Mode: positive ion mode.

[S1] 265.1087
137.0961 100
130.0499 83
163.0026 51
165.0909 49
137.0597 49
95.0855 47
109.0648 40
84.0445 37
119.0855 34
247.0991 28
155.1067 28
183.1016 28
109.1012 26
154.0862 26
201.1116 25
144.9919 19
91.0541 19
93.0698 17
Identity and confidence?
Precursor loses H2O to 247.0991. Fragments with one fitting formula: 155.1067 C9H15O2+, 137.0961 C9H13O+, 119.0855 C9H11+, 109.1012 C8H13+, 109.0648 C7H9O+, 95.0855 C7H11+, 93.0698 C7H9+, 91.0541 C7H7+, 84.0445 C4H6NO+. No formula scored well. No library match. Retention 2.6 min.

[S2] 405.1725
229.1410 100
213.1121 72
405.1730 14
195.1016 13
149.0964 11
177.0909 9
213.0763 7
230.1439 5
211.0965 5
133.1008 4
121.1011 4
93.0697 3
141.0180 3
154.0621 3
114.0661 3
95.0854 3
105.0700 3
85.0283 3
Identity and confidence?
Precursor loses C6H8O6 to 229.1410. Fragments with one fitting formula: 149.0964 C10H13O+. Tentative formulas, best first: C16H30NaO10+ 0.22. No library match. Retention 2.6 min.

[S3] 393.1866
139.1116 100 C9H15O+
121.1011 33 C9H13+
57.0339 13 C3H5O+
81.0700 7 C6H9+
93.0698 6 C7H9+
140.1149 4
95.0854 4
61.0400 4
181.0860 3
216.0738 3
153.0910 2
135.0804 2
149.0233 2
215.0703 2
114.0660 2
122.1043 2
199.0972 2
79.0543 1
What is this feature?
Best ion formula, uncertain: C16H29N2O9+. Another ion of the same compound would help confirm this. Retention 2.6 min.

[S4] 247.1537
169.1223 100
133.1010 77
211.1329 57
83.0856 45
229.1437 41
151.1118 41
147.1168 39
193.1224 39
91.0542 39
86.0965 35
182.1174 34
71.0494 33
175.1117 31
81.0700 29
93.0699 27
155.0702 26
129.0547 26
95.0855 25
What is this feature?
Precursor loses H2O to 229.1437, 2 H2O to 211.1329, 3 H2O to 193.1224. Fragments with one fitting formula: 169.1223 C10H17O2+, 129.0547 C6H9O3+, 95.0855 C7H11+, 86.0965 C5H12N+, 83.0856 C6H11+, 81.0700 C6H9+, 71.0494 C4H7O+. No formula scored well. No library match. Retention 2.6 min.

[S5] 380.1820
187.1080 100 C8H15N2O3+
72.0810 47 C4H10N+
151.0753 39 C9H11O2+
141.0910 24 C8H13O2+
120.0807 22 C8H10N+
166.0861 17 C9H12NO2+
215.1026 14 C9H15N2O4+
169.0855 14 C9H13O3+
141.1022 9 C7H13N2O+
95.0854 9 C7H11+
123.0804 7 C8H11O+
170.0801 6 C8H12NO3+
188.1118 5
128.0703 4 C6H10NO2+
169.1221 4
152.0789 3
205.0838 2
169.0977 2
What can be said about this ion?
[M+H]+ of C18H25N3O6; a weak lead is Asp-Val-Phe, CC(C)C(NC(=O)C(N)CC(=O)O)C(=O)NC(Cc1ccccc1)C(=O)O or something close to it. Retention 2.6 min.
Structure candidates for C18H25N3O6 [M+H]+, most likely first: Asp-Val-Phe, CC(C)C(NC(=O)C(N)CC(=O)O)C(=O)NC(Cc1ccccc1)C(=O)O 29%; none of these 71%

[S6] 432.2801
89.0597 100 C4H9O2+ (piece *CCOCCO)
133.0858 61 C6H13O3+ (piece *CCOCCOCCO)
177.1121 15 C8H17O4+ (piece *CCOCCOCCOCCO)
415.2535 11 C18H39O10+ loss of NH3
87.0441 4 C4H7O2+
133.0653 2
90.0630 2
221.1383 2
134.0892 2
131.0700 2
371.2278 2
179.0703 2
327.2015 1
416.2579 1
73.0649 1
107.0703 1
283.1736 1
175.0973 1
Annotation?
Likely Nonaethylene glycol, OCCOCCOCCOCCOCCOCCOCCOCCOCCO (C18H38O10, [M+NH4]+). Class: Organooxygen compounds. Retention 2.6 min.
Structure candidates for C18H38O10 [M+NH4]+, most likely first: Nonaethylene glycol, OCCOCCOCCOCCOCCOCCOCCOCCOCCO 88%; none of these 12%

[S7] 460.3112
89.0597 100 C4H9O2+
133.0859 82 C6H13O3+
103.0389 31 C4H7O3+
177.1121 25 C8H17O4+
415.2538 22 C18H39O10+ loss of C2H7N
87.0440 8 C4H7O2+
460.3112 6 precursor
131.0702 5 C6H11O3+
221.1383 4 C10H21O5+
243.0531 4
147.0652 3
107.0702 3
447.3467 3
371.2274 3
59.0495 3
327.2010 3
134.0888 3
103.0754 3
Identity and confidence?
Tentatively PEG-10EO, CCOCCOCCOCCOCCOCCOCCOCCOCCOCCO (C20H42O10, [M+NH4]+). Class: Organooxygen compounds. Retention 2.6 min.
Structure candidates for C20H42O10 [M+NH4]+, most likely first: PEG-10EO, CCOCCOCCOCCOCCOCCOCCOCCOCCOCCO 54%; none of these 46%

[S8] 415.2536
89.0597 100 C4H9O2+ (piece *CCOCCO)
99.0440 75 C5H7O2+
133.0858 48 C6H13O3+ (piece *CCOCCOCCO)
202.1072 33
216.1231 19
123.1167 16 C9H15+
117.0546 9 C5H9O3+
177.1121 9 C8H17O4+ (piece *CCOCCOCCOCCO)
73.0286 7 C3H5O2+
145.0495 7 C6H9O4+
159.0652 6 C7H11O4+
87.0441 5 C4H7O2+
81.0700 4 C6H9+
161.0807 4 C7H13O4+
84.0809 4
115.0391 3
102.0913 3
55.0183 2
Which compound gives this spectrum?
Likely Nonaethylene glycol, OCCOCCOCCOCCOCCOCCOCCOCCOCCO (C18H38O10, [M+H]+). Retention 2.6 min.
Structure candidates for C18H38O10 [M+H]+, most likely first: Nonaethylene glycol, OCCOCCOCCOCCOCCOCCOCCOCCOCCO 76%; none of these 24%

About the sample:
Sample origin: Homo sapiens
Instrument: Q Exactive
Study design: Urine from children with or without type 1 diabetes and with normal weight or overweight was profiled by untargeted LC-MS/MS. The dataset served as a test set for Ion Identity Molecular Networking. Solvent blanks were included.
Method: C18 RP-UHPLC, positive mode, Q Exactive
Material: urine
Clinical group: no diabetes, overweight
Title: IIN - Seed Urine Data
